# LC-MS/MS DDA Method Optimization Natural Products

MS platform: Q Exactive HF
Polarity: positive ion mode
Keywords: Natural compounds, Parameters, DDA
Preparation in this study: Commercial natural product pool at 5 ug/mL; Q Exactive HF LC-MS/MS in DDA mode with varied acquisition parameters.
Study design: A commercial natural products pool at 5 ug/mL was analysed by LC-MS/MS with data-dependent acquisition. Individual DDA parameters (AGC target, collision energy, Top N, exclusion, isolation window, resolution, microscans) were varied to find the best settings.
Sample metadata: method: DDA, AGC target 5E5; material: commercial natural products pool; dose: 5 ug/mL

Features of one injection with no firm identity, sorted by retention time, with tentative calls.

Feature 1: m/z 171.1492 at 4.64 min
- mz=89.0714 | int=100 | label=C3H9N2O+ (C6H10 lost)
- mz=171.1492 | int=89 | label=C9H19N2O+ (precursor)
- mz=72.0450 | int=82 | label=C3H6NO+ (C6H13N lost)
- mz=148.9770 | int=71
- mz=83.0861 | int=25 | label=C6H11+ (C3H8N2O lost)
- mz=125.9611 | int=23
- mz=130.9665 | int=14
- mz=107.9507 | int=12
- mz=100.1124 | int=9 | label=C6H14N+ (C3H5NO lost)
- mz=55.0549 | int=9 | label=C4H7+ (C5H12N2O lost)
- mz=89.9404 | int=9
- mz=142.1465 | int=8
- mz=148.0186 | int=7
- mz=97.0080 | int=5
- mz=120.0236 | int=3
- mz=147.9634 | int=3
- mz=113.1074 | int=3
- mz=71.9300 | int=2
- mz=129.9524 | int=2
- mz=146.9615 | int=2
- mz=72.9379 | int=1
- mz=128.9505 | int=1
- mz=130.0082 | int=1
- mz=90.9482 | int=1
- mz=78.9977 | int=1
- mz=143.0854 | int=1
- mz=141.9701 | int=1
- mz=72.0814 | int=1
-> Tentatively 3-Cyclohexyl-1,1-dimethylurea, CN(C)C(=O)NC1CCCCC1 or a related isomer (C9H18N2O, [M+H]+).
Possible structures for C9H18N2O [M+H]+ (probability): 48% 3-Cyclohexyl-1,1-dimethylurea, CN(C)C(=O)NC1CCCCC1; 52% not listed

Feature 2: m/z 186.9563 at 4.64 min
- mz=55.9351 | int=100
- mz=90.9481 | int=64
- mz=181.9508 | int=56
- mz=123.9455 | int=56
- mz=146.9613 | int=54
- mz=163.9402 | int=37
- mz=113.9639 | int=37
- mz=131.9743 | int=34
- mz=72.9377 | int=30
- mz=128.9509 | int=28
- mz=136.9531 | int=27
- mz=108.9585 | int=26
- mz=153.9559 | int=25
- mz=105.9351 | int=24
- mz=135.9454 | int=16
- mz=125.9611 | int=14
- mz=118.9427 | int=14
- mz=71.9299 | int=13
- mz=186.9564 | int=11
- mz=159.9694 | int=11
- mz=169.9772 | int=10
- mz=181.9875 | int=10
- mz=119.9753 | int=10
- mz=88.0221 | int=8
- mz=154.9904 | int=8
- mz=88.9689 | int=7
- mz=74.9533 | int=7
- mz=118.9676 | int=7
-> Reads as inorganic or metal-containing ion.

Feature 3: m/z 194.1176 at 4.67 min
- mz=194.1175 | int=100 | label=C11H16NO2+ (precursor)
- mz=135.0441 | int=86 | label=C8H7O2+ (C3H9N lost)
- mz=58.0658 | int=27 | label=C3H8N+ (C8H8O2 lost)
- mz=170.9734 | int=12
- mz=141.9701 | int=12
- mz=149.0599 | int=4 | label=C9H9O2+ (C2H7N lost)
- mz=107.0492 | int=3
- mz=170.9964 | int=3
- mz=142.9782 | int=3
- mz=176.0698 | int=3
- mz=82.9336 | int=2
- mz=118.9547 | int=2
- mz=171.0128 | int=2
- mz=156.9570 | int=2
- mz=147.9570 | int=2
-> Ion C11H16NO2+, likely [M+H]+ of C11H15NO2; structure open. A better scan would help confirm this.

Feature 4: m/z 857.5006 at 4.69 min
- mz=142.1227 | int=100 | label=C8H16NO+
- mz=188.0918 | int=23 | label=C8H14NO4+
- mz=83.0497 | int=19 | label=C5H7O+
- mz=127.0755 | int=17 | label=C7H11O2+
- mz=111.0443 | int=12 | label=C6H7O2+
- mz=129.0548 | int=10 | label=C6H9O3+
- mz=98.0968 | int=10 | label=C6H12N+
- mz=97.0653 | int=4
- mz=85.0290 | int=3
- mz=60.0450 | int=3
- mz=142.0881 | int=3
- mz=109.0650 | int=3
- mz=170.0815 | int=2
- mz=81.0705 | int=2
- mz=99.0811 | int=2
- mz=101.0600 | int=2
- mz=206.1029 | int=1
-> Best ion formula, uncertain: C43H73N2O15+. Likely class: Organooxygen compounds.

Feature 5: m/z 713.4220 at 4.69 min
- mz=142.1227 | int=100 | label=C8H16NO+
- mz=188.0917 | int=44 | label=C8H14NO4+
- mz=111.0443 | int=42 | label=C6H7O2+
- mz=129.0547 | int=35 | label=C6H9O3+
- mz=83.0497 | int=30 | label=C5H7O+
- mz=85.0288 | int=12 | label=C4H5O2+
- mz=60.0451 | int=9 | label=C2H6NO+
- mz=98.0968 | int=9 | label=C6H12N+
- mz=218.7712 | int=7
- mz=142.0860 | int=6 | label=C7H12NO2+
- mz=170.0811 | int=5 | label=C8H12NO3+
- mz=97.0648 | int=4
- mz=81.0704 | int=4
- mz=100.0757 | int=4
- mz=107.0857 | int=3
- mz=143.0853 | int=2
- mz=299.1655 | int=2
- mz=303.3466 | int=2
- mz=93.0702 | int=2
- mz=110.8707 | int=2
- mz=55.0549 | int=2
- mz=303.3112 | int=2
- mz=339.1155 | int=2
- mz=586.5967 | int=2
- mz=614.8657 | int=2
- mz=357.0829 | int=2
- mz=155.0855 | int=2
- mz=153.1382 | int=2
-> Best ion formula, uncertain: C36H61N2O12+.

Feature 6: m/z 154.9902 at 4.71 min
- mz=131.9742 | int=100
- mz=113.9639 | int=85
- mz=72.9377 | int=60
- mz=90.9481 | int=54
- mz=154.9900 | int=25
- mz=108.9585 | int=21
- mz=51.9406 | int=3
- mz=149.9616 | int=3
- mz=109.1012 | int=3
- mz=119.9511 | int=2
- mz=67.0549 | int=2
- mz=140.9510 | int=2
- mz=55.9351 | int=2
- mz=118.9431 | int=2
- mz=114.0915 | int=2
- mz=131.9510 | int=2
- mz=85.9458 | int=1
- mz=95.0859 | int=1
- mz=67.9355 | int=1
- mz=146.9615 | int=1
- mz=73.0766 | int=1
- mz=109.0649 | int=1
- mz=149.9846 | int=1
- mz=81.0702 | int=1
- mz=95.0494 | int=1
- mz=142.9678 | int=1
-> Reads as inorganic or metal-containing ion.

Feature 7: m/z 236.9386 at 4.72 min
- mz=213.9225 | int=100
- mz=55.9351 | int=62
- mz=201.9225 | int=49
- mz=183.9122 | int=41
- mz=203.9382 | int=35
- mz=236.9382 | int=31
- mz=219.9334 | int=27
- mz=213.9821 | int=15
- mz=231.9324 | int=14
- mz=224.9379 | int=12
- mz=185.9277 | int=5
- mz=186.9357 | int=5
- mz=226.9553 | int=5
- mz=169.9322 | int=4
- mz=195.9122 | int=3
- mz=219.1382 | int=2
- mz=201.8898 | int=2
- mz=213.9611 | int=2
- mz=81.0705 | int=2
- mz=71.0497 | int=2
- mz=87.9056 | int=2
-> Reads as inorganic or metal-containing ion.

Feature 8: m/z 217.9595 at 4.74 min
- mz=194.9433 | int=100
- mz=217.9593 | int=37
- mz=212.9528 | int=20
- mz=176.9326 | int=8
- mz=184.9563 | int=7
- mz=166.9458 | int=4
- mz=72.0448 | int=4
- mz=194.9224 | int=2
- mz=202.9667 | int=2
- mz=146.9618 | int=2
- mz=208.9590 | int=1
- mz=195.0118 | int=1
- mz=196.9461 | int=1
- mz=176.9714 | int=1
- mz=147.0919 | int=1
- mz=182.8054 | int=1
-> Reads as inorganic or metal-containing ion.

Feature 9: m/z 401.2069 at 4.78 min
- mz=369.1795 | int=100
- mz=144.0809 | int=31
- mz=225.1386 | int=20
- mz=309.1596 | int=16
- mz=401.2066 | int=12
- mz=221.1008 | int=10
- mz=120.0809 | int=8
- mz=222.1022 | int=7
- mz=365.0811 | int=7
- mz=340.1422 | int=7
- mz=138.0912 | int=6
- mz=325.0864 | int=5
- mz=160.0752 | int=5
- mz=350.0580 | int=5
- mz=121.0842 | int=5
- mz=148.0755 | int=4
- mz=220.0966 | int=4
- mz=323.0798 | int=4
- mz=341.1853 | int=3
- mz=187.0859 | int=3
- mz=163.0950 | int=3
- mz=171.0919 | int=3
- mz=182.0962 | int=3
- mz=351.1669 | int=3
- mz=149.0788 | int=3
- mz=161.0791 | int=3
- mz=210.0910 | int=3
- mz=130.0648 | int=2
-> Ion formula C22H29N2O5+; adduct and structure open. A better scan would help confirm this.

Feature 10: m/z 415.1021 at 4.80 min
- mz=321.0756 | int=100 | label=C19H13O5+ (C2H6O4 lost)
- mz=361.0706 | int=96 | label=C21H13O6+ (3 H2O lost)
- mz=346.0470 | int=72
- mz=333.0765 | int=21 | label=C20H13O5+ (CH6O4 lost)
- mz=306.0523 | int=19 | label=C18H10O5+•
- mz=89.0603 | int=15 | label=C4H9O2+
- mz=174.1125 | int=13
- mz=379.0812 | int=11 | label=C21H15O7+ (2 H2O lost)
- mz=101.0602 | int=10 | label=C5H9O2+
- mz=303.3256 | int=9
- mz=83.0499 | int=8 | label=C5H7O+
- mz=133.0860 | int=6
- mz=88.0763 | int=6
- mz=412.6638 | int=5
- mz=351.0829 | int=5
- mz=74.0972 | int=5
-> [M+H]+ of C21H18O9, probably Adriamycinone, COc1cccc2c1C(=O)c1c(O)c3c(c(O)c1C2=O)CC(O)(C(=O)CO)CC3O. Likely class: Naphthacenes.
Possible structures for C21H18O9 [M+H]+ (probability): 78% Adriamycinone, COc1cccc2c1C(=O)c1c(O)c3c(c(O)c1C2=O)CC(O)(C(=O)CO)CC3O; 22% not listed

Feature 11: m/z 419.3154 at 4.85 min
- mz=71.0861 | int=100 | label=C5H11+
- mz=149.0234 | int=95 | label=C8H5O3+
- mz=85.1017 | int=51 | label=C6H13+
- mz=57.0706 | int=49 | label=C4H9+
- mz=309.0266 | int=17
- mz=263.0209 | int=13
- mz=276.9997 | int=13
- mz=281.0314 | int=12
- mz=291.0162 | int=11
- mz=275.9969 | int=9
- mz=249.0050 | int=8
- mz=280.0291 | int=7
- mz=262.0185 | int=5
- mz=308.0242 | int=5
- mz=235.0254 | int=5
- mz=248.0031 | int=4
- mz=221.1328 | int=4 | label=C17H17+ (C9H26O4 lost)
- mz=167.0339 | int=4 | label=C8H7O4+
- mz=234.0239 | int=4
- mz=223.0261 | int=4
- mz=290.0117 | int=3
- mz=150.0551 | int=3
- mz=310.0220 | int=2
-> Ion C26H43O4+, likely [M+H]+ of C26H42O4; structure open. Likely class: Benzene and substituted derivatives. A better scan would help confirm this.
Possible structures for C26H42O4 [M+H]+ (probability): 30% Maxacalcitol, C=C1C(=CC=C2CCCC3(C)C2CCC3C(C)OCCC(C)(C)O)CC(O)CC1O; 8% Diisononyl phthalate, CC(C)CCCCCCOC(=O)c1ccccc1C(=O)OCCCCCCC(C)C; 5% bis(4,6-dimethylheptyl) benzene-1,2-dicarboxylate, CC(C)CC(C)CCCOC(=O)c1ccccc1C(=O)OCCCC(C)CC(C)C; 4% bis(4,5,5-trimethylhexyl) benzene-1,2-dicarboxylate, CC(CCCOC(=O)c1ccccc1C(=O)OCCCC(C)C(C)(C)C)C(C)(C)C; 3% Octyl decyl phthalate, CCCCCCCCCCOC(=O)c1ccccc1C(=O)OCCCCCCCC; 50% not listed

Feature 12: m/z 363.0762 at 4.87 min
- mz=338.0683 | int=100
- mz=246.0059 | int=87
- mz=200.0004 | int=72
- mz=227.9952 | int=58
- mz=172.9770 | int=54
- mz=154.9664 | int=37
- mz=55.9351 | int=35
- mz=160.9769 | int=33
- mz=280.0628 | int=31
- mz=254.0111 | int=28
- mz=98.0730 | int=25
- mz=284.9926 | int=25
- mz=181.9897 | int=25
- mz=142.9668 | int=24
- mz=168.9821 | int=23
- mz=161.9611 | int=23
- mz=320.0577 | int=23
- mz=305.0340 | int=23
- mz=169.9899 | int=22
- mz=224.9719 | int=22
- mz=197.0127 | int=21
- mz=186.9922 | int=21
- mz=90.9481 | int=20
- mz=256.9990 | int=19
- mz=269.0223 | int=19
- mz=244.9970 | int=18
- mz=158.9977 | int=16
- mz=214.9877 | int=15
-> Reads as iron adduct ion (FeC16H21NO5+).

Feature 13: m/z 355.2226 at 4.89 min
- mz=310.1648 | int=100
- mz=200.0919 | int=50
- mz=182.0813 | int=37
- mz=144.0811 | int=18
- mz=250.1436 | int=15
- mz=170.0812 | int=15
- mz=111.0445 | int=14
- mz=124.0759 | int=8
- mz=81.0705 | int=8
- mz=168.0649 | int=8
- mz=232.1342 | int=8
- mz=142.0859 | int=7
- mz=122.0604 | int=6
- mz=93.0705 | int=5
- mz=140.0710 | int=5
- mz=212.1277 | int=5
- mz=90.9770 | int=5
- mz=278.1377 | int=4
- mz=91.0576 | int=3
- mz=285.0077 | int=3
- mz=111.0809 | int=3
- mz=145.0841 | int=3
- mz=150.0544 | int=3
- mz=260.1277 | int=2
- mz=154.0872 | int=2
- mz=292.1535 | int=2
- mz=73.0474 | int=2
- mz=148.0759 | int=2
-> Ranked ion formulas (unconfirmed): C18H31N2O5+ 0.63. Top candidate: [M+H]+ of C18H30N2O5. Assuming C18H31N2O5+: fragments: 310.1648 C16H24NO5+, 250.1436 C14H20NO3+, 212.1277 C11H18NO3+, 200.0919 C9H14NO4+, 182.0813 C9H12NO3+, 170.0812 C8H12NO3+, 168.0649 C8H10NO3+, 144.0811 C10H10N+, 142.0859 C7H12NO2+, 140.0710 C7H10NO2+, 124.0759 C7H10NO+, 122.0604 C7H8NO+, 111.0445 C6H7O2+, 93.0705 C7H9+, 81.0705 C6H9+. Precursor loses C2H7N to 310.1648.

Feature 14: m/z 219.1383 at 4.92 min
- mz=219.1379 | int=100 | label=C14H19O2+ (precursor)
- mz=172.9924 | int=84
- mz=173.1325 | int=83 | label=C13H17+ (CH2O2 lost)
- mz=161.0962 | int=78 | label=C11H13O+ (C3H6O lost)
- mz=196.0083 | int=77
- mz=201.1274 | int=70 | label=C14H17O+ (H2O lost)
- mz=195.9431 | int=62
- mz=203.1428 | int=44
- mz=131.0858 | int=43 | label=C10H11+ (C4H8O2 lost)
- mz=133.1013 | int=40 | label=C10H13+ (C4H6O2 lost)
- mz=147.1169 | int=40 | label=C11H15+ (C3H4O2 lost)
- mz=145.1012 | int=37 | label=C11H13+ (C3H6O2 lost)
- mz=159.1170 | int=31 | label=C12H15+ (C2H4O2 lost)
- mz=119.0853 | int=27 | label=C9H11+ (C5H8O2 lost)
- mz=81.0704 | int=26 | label=C6H9+ (C8H10O2 lost)
- mz=183.1171 | int=26 | label=C14H15+ (2 H2O lost)
- mz=105.0703 | int=21 | label=C8H9+ (C6H10O2 lost)
- mz=143.0856 | int=16 | label=C11H11+ (C3H8O2 lost)
- mz=213.9531 | int=16
- mz=177.0912 | int=16 | label=C11H13O2+ (C3H6 lost)
- mz=159.0805 | int=15 | label=C11H11O+ (C3H8O lost)
- mz=116.9663 | int=15
- mz=121.1014 | int=14 | label=C9H13+ (C5H6O2 lost)
- mz=194.9430 | int=14
- mz=107.0859 | int=14 | label=C8H11+ (C6H8O2 lost)
- mz=93.0703 | int=13 | label=C7H9+ (C7H10O2 lost)
- mz=95.0859 | int=13 | label=C7H11+ (C7H8O2 lost)
- mz=149.0965 | int=13 | label=C10H13O+ (C4H6O lost)
-> Ion formula C14H19O2+; adduct and structure open.

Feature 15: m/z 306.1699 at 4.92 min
- mz=306.1697 | int=100 | label=C17H24NO4+ (precursor)
- mz=216.9337 | int=31
- mz=201.1274 | int=17 | label=C14H17O+ (C3H7NO3 lost)
- mz=173.1326 | int=15 | label=C13H17+ (C4H7NO4 lost)
- mz=229.1212 | int=15
- mz=105.0701 | int=14 | label=C8H9+
- mz=216.9595 | int=13
- mz=183.1171 | int=13 | label=C14H15+ (C3H9NO4 lost)
- mz=131.0857 | int=12 | label=C10H11+ (C7H13NO4 lost)
- mz=119.0859 | int=10 | label=C9H11+ (C8H13NO4 lost)
- mz=255.8825 | int=9
- mz=145.1014 | int=9 | label=C11H13+ (C6H11NO4 lost)
- mz=264.1581 | int=8
- mz=159.1163 | int=7 | label=C12H15+ (C5H9NO4 lost)
- mz=189.0918 | int=7 | label=C12H13O2+ (C5H11NO2 lost)
- mz=143.0861 | int=6 | label=C11H11+ (C6H13NO4 lost)
- mz=60.0454 | int=6 | label=C2H6NO+
- mz=303.3108 | int=6
- mz=112.9557 | int=5
- mz=95.1263 | int=5
-> Best ion formula, uncertain: C17H24NO4+.
Possible structures for C17H20O4 [M+NH4]+ (probability): 8% C=C1CC(OC(C)=O)C2C(=C)C(=O)OC2C2C(=C)CCC12; 5% C=C1C(=O)OC2C1CCC(=C)C1CC(OC(C)=O)C(=C)C12; 87% not listed

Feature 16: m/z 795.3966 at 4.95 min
- mz=795.3962 | int=100 | label=C45H55N4O9+ (precursor)
- mz=736.3821 | int=11 | label=C43H52N4O7+•
- mz=704.3560 | int=11 | label=C39H50N3O9+ (C6H5N lost)
- mz=339.1710 | int=8 | label=C20H23N2O3+
- mz=436.2386 | int=7 | label=C29H30N3O+
- mz=437.2484 | int=7 | label=C31H33O2+
- mz=469.2329 | int=6 | label=C26H33N2O6+
- mz=721.3561 | int=6
- mz=253.1345 | int=5 | label=C16H17N2O+
- mz=735.3737 | int=4
- mz=610.2943 | int=4 | label=C38H42O7+•
- mz=107.0733 | int=3 | label=C7H9N+•
- mz=279.1501 | int=3 | label=C18H19N2O+
- mz=282.1339 | int=3 | label=C14H20NO5+
- mz=135.1044 | int=3 | label=C9H13N+•
- mz=423.2311 | int=3 | label=C28H29N3O+•
- mz=422.2230 | int=2 | label=C28H28N3O+
- mz=122.0969 | int=2 | label=C8H12N+
- mz=468.2650 | int=2 | label=C30H34N3O2+
- mz=208.0984 | int=2
- mz=409.2152 | int=1 | label=C27H27N3O+•
- mz=343.1817 | int=1 | label=C23H23N2O+
- mz=198.8428 | int=1
- mz=281.1644 | int=1 | label=C18H21N2O+
- mz=307.1468 | int=1
- mz=328.1570 | int=1 | label=C22H20N2O+•
- mz=188.1063 | int=1
- mz=174.0907 | int=1 | label=C11H12NO+
-> Best ion formula, uncertain: C45H55N4O9+.
Possible structures for C45H54N4O9 [M+H]+ (probability): 21% CCC1=CC2CC(C(=O)OC)(c3cc4c(cc3OC)N(C)C3C(O)(C(=O)OC)C(OC(C)=O)C5(CC)C=CCN6CCC43C65)c3[nH]c4ccccc4c3C[N+]([O-])(C1)C2; 5% CCC1(O)CC2CC(C(=O)OC)(c3cc4c(cc3OC)NC3C(O)(C(=O)OC)C(OC(C)=O)C5(CC)C=CCN6CCC43C65)C3=Nc4ccccc4C34CCN(C1)C24; 3% CCC1=CC2CN(C1)CC1=C([NH+]([O-])c3ccccc31)C(C(=O)OC)(c1cc3c(cc1OC)N(C)C1C(O)(C(=O)OC)C(OC(C)=O)C4(CC)C=CCN5CCC31C54)C2; 71% not listed

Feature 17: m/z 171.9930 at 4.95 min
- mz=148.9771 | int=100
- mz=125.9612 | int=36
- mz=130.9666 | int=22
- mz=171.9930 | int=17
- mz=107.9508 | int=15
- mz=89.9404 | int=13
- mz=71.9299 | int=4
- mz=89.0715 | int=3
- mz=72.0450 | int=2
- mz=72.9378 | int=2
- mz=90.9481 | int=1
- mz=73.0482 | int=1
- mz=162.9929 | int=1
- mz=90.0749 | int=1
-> Reads as inorganic or metal-containing ion.

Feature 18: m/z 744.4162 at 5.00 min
- mz=109.0650 | int=100 | label=C7H9O+
- mz=174.1125 | int=43 | label=C8H16NO3+
- mz=83.0497 | int=24 | label=C5H7O+
- mz=88.0762 | int=8 | label=C4H10NO+
- mz=187.0965 | int=6 | label=C9H15O4+
- mz=156.1019 | int=5 | label=C8H14NO2+
- mz=98.0968 | int=4 | label=C6H12N+
- mz=116.0708 | int=4
- mz=81.0704 | int=4
- mz=132.1020 | int=3
- mz=114.0916 | int=2
- mz=79.0548 | int=2
- mz=100.0761 | int=2
- mz=101.0601 | int=2
- mz=143.0703 | int=2
- mz=58.0658 | int=2
- mz=87.0446 | int=2
- mz=127.0754 | int=1
- mz=84.0813 | int=1
- mz=115.0994 | int=1
- mz=169.0861 | int=1
- mz=101.0838 | int=1
- mz=558.3267 | int=1
-> Tentatively Leucomycin A9, COC1C(O)CC(=O)OC(C)CC=CC=CC(O)C(C)CC(CC=O)C1OC1OC(C)C(OC2CC(C)(O)C(OC(C)=O)C(C)O2)C(N(C)C)C1O (C37H61NO14, [M+H]+). Likely class: Organooxygen compounds.
Possible structures for C37H61NO14 [M+H]+ (probability): 69% Leucomycin A9, COC1C(O)CC(=O)OC(C)CC=CC=CC(O)C(C)CC(CC=O)C1OC1OC(C)C(OC2CC(C)(O)C(OC(C)=O)C(C)O2)C(N(C)C)C1O; 4% COC1C(OC(C)=O)CC(=O)OC(C)CC=CC=CC(O)C(C)CC(CC=O)C1OC1OC(C)C(OC2CC(C)(O)C(O)C(C)O2)C(N(C)C)C1O; 27% not listed

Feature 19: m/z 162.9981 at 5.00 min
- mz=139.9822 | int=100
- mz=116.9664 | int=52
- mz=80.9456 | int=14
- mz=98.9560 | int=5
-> Reads as inorganic or metal-containing ion.
